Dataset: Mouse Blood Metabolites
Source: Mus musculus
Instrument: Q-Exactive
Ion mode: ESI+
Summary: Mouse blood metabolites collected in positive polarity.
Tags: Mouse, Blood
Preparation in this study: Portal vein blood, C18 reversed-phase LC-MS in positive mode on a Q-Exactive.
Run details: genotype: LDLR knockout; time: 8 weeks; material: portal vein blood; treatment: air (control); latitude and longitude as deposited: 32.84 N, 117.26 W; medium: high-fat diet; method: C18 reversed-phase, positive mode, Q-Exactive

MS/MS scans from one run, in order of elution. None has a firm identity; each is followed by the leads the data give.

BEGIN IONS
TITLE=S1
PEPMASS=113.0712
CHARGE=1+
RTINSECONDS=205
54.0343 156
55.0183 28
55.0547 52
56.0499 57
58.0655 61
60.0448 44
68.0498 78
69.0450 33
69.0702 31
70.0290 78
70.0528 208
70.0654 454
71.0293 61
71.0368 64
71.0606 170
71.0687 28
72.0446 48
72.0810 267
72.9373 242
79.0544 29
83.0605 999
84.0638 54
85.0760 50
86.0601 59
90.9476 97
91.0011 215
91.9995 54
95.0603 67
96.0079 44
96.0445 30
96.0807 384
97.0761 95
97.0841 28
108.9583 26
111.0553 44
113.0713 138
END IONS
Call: Ion C5H9N2O+, likely [M+H]+ of C5H8N2O; structure open.
Assigned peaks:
  113.0713 C5H9N2O+ (precursor)
  95.0603 C5H7N2+
  86.0601 C4H8NO+
  85.0760 C4H9N2+
  83.0605 C4H7N2+
  72.0446 C3H6NO+
  71.0606 C3H7N2+
  70.0654 C4H8N+
  70.0290 C3H4NO+
  68.0498 C4H6N+
  60.0448 C2H6NO+
  58.0655 C3H8N+
  56.0499 C3H6N+
  55.0547 C4H7+
  54.0343 C3H4N+

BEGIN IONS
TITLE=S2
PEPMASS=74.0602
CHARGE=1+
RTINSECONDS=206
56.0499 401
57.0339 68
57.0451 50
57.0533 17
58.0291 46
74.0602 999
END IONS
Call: Ion C3H8NO+, likely [M+H]+ of C3H7NO; structure open.
Ranked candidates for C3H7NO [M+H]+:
  Aminoacetone, CC(=O)CN (0.42)
  Acetone oxime, CC(C)=NO (0.06)
  N-Methylacetamide, CNC(C)=O (0.03)
  3-Aminopropanal, NCCC=O (0.03)
  none of these (0.46)
Assigned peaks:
  74.0602 C3H8NO+ (precursor)
  58.0291 C2H4NO+
  57.0339 C3H5O+
  56.0499 C3H6N+

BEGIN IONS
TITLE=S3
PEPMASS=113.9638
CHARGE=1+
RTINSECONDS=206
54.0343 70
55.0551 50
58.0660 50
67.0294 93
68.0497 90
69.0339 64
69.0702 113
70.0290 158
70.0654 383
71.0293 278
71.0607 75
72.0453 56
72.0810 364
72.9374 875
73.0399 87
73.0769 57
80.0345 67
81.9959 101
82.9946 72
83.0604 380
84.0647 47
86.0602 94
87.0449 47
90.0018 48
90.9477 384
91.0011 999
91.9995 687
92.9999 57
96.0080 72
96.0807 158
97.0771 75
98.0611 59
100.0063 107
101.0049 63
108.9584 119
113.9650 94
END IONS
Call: No confident formula. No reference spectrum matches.

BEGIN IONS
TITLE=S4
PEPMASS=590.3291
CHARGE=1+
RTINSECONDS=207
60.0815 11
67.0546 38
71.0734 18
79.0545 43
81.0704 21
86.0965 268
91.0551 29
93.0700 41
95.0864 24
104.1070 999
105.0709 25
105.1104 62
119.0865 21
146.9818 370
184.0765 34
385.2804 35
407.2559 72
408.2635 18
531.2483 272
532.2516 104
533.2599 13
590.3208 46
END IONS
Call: By mass alone: 104.1070 C5H14NO+, 86.0965 C5H12N+. No confident formula. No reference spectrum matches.

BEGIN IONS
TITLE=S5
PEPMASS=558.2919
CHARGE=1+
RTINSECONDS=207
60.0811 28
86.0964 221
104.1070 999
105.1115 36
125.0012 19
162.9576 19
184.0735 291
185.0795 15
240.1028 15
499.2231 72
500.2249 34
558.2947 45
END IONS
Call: Tentative composition C26H50KNO7P+. A better scan would help confirm this.
Assigned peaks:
  558.2947 C26H50KNO7P+ (precursor)
  499.2231 C23H41KO7P+
  104.1070 C5H14NO+
  86.0964 C5H12N+

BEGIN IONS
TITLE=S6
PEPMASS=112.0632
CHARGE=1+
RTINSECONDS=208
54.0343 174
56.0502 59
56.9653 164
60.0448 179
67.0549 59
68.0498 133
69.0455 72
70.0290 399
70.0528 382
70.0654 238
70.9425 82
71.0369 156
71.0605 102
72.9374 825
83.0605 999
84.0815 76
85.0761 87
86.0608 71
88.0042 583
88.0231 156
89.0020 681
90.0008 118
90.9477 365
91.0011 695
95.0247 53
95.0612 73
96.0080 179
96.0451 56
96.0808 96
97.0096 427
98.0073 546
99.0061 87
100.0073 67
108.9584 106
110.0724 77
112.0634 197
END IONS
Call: Mass differences fit C2H2O to 70.0528. By mass alone: 96.0451 C5H6NO+, 95.0612 C5H7N2+, 83.0605 C4H7N2+, 71.0605 C3H7N2+, 70.0654 C4H8N+, 70.0290 C3H4NO+, 69.0455 C3H5N2+, 68.0498 C4H6N+, 67.0549 C5H7+, 56.0502 C3H6N+, 54.0343 C3H4N+. No confident formula. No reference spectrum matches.

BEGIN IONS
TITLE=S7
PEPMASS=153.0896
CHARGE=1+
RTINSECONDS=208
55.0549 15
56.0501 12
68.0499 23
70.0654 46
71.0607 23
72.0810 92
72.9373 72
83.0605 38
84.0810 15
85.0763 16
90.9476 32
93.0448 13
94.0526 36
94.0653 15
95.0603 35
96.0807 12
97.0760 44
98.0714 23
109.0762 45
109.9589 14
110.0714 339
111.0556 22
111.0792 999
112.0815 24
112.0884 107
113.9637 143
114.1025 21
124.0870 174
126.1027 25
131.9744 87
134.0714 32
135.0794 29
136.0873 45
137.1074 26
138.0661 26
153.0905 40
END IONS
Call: Mass differences fit C2H2O to 111.0792. By mass alone: 72.0810 C4H10N+. No confident formula. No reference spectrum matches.

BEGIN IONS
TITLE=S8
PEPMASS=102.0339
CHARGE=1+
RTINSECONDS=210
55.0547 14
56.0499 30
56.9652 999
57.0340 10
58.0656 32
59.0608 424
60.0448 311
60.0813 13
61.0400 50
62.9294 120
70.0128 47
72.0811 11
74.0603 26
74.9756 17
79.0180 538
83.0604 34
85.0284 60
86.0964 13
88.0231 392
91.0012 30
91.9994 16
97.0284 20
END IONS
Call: No confident formula. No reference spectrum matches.
